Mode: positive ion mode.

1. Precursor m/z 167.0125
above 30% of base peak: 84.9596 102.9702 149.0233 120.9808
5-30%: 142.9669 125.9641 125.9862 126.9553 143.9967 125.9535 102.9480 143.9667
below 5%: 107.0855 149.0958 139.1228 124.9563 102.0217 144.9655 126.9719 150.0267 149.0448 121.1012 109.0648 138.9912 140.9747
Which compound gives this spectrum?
Reads as inorganic or metal-containing ion. tR 1.0 min.

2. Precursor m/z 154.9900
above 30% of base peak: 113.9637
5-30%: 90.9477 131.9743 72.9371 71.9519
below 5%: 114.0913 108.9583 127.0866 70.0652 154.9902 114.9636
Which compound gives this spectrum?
Reads as inorganic or metal-containing ion. tR 1.1 min.

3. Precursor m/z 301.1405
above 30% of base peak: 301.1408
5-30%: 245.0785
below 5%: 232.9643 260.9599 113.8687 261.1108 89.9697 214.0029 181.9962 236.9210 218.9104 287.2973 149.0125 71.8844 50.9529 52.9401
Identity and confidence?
Ion C16H22NaO4+, likely [M+Na]+ of C16H22O4; structure open. tR 1.2 min.

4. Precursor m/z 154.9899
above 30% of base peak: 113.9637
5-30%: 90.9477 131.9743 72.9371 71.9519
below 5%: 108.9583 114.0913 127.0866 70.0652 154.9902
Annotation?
Reads as inorganic or metal-containing ion. tR 1.5 min.

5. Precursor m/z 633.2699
above 30% of base peak: 225.1232 [C11H17N2O3+] 128.0705 [C6H10NO2+] 273.1443 [C12H21N2O5+] 147.1127 [C6H15N2O2+] 130.0862 [C6H12NO2+]
5-30%: 84.0807 [C5H10N+] 255.1337 [C12H19N2O4+] 291.1547 [C12H23N2O6+] 435.1974 [C18H31N2O10+] 309.1653 [C12H25N2O7+] 597.2495 [C24H41N2O15+ loss of 2 H2O] 256.1176 [C12H18NO5+] 274.1287 [C12H20NO6+] 208.0966 [C11H14NO3+] 615.2596 [C24H43N2O16+ loss of H2O] 238.1073 [C12H16NO4+] 633.2701 [precursor] 81.0335 [C5H5O+] 85.0285 [C4H5O2+] 110.0601 [C6H8NO+] 453.2083 [C18H33N2O11+] 164.1069 [C10H14NO+] 212.1280 [C11H18NO3+] 436.1825 [C18H30NO11+]
below 5%: 181.1338 [C10H17N2O+] 598.2355 [C24H40NO16+ loss of H2O + NH3] 226.1271 274.1480 127.0390 [C6H7O3+] 194.1178 [C11H16NO2+] 580.2244 418.1715 292.1391 162.0761 145.0495 471.2194
What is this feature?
Ion C24H45N2O17+, likely [M+H]+ of C24H44N2O17; structure open. tR 1.7 min.

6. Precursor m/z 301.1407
above 30% of base peak: 301.1401 [precursor]
5-30%: 127.0864 [C6H11N2O+] 245.0780 [C10H9N6O2+ loss of C4H8] 129.1020 [C6H13N2O+] 147.1124 155.0809 [C7H11N2O2+] 70.0650 [C4H8N+]
below 5%: 244.1652 261.1094 [C11H13N6O2+ loss of C3H4] 84.0807 [C5H10N+] 116.0705 [C5H10NO2+] 231.9722 186.0872 262.7150 89.9698 170.9128 51.0517
What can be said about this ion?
Best ion formula, uncertain: C14H17N6O2+. tR 1.8 min.
Chance of each structure for C14H16N6O2 [M+H]+: CC1(C)NC(=O)N(CCn2nnc(-c3ccccc3)n2)C1=O (10%); something else (90%)

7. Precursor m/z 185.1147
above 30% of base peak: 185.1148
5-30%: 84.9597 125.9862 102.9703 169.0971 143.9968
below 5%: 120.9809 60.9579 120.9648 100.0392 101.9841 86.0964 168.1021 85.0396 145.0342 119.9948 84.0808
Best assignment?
Low-mass fragments fit 169.0971 C8H13N2O2+. tR 1.8 min.

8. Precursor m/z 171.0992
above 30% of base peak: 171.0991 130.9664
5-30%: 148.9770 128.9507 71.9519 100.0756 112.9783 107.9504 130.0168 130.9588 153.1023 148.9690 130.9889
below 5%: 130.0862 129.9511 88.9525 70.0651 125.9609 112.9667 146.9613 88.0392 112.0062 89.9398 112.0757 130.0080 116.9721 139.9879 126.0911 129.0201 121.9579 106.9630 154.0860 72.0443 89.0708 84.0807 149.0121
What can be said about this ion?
Reads as inorganic or metal-containing ion. This scan alone may not settle the call. tR 1.8 min.

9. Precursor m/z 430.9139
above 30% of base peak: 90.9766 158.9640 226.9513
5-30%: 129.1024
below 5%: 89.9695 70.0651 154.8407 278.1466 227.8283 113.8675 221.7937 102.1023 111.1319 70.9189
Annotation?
Likely salt cluster ion: C6H6O12Na7+. tR 1.8 min.

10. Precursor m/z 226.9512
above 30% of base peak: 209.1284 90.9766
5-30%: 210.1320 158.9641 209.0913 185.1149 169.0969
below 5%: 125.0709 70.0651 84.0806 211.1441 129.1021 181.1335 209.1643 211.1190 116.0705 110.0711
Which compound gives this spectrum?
Likely salt cluster ion: C3H3O6Na4+. tR 1.9 min.

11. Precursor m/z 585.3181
above 30% of base peak: 585.3182 [precursor]
5-30%: 467.2081 [C28H27N4O3+] 385.2025 [C24H25N4O+]
below 5%: 439.2136 [C27H27N4O2+] 229.1188 568.2930 [C33H38N5O4+ loss of NH3] 425.1978 [C26H25N4O2+] 219.0832 484.5379 255.2618 221.2742 418.7417 406.8159 169.9944 193.0389 72.8750 295.2084 [C10H27N6O4+] 113.8682 176.9607 72.8770 70.0651 [C4H8N+] 82.9394
What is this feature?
Best ion formula, uncertain: C33H41N6O4+. tR 1.9 min.

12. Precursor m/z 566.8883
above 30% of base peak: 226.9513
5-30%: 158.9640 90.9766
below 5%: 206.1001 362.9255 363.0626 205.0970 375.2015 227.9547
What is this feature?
Reads as inorganic or metal-containing ion. tR 1.9 min.

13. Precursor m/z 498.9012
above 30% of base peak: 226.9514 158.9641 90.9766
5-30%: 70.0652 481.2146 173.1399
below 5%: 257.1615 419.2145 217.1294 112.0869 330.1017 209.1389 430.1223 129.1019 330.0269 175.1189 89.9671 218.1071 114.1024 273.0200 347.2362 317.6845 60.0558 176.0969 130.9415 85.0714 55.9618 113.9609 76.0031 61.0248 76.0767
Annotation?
Likely salt cluster ion: C7H3O10F6Na6+. tR 1.9 min.

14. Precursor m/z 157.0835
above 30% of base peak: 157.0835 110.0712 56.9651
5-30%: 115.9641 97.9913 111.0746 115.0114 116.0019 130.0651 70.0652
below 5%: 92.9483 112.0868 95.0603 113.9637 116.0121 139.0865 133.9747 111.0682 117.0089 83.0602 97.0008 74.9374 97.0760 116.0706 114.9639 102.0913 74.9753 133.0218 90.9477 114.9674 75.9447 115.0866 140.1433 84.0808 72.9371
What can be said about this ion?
Low-mass fragments fit 112.0868 C5H10N3+, 110.0712 C5H8N3+, 95.0603 C5H7N2+. tR 1.9 min.

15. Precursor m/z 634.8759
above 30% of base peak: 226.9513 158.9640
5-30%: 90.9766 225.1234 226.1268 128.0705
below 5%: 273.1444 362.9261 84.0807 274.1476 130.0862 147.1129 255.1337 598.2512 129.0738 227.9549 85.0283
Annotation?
Reads as inorganic or metal-containing ion. tR 1.9 min.

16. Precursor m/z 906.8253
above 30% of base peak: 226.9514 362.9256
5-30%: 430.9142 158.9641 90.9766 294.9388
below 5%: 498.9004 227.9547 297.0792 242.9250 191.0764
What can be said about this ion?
Likely salt cluster ion: C13H13O26Na14+. tR 1.9 min.

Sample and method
Organism or sample type: Micromonospora chokoriensis
Acquired on: Q Exactive
Method: Q Exactive
Medium: A1 agar
Extract: Bligh and Dyer extraction, lower layer, methanol reconstituted
Project: Micromonospora DesFerrioxamines
